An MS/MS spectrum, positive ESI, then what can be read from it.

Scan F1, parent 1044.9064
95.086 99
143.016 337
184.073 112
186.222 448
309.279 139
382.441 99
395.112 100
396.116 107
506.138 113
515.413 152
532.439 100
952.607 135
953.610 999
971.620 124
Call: Fragments with one fitting formula: 95.086 C7H11+. CE 25.

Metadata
Sample origin: Mus musculus
Mass spectrometer: Thermo Q Exactive Plus Orbitrap
Dose: 100 mg/kg body weight weekly
Material: liver
Time: 12 weeks
Treatment: 500 nm polystyrene microplastic
Sample: condition: 500 nm; chromatography: None (Direct infusion)
Dataset: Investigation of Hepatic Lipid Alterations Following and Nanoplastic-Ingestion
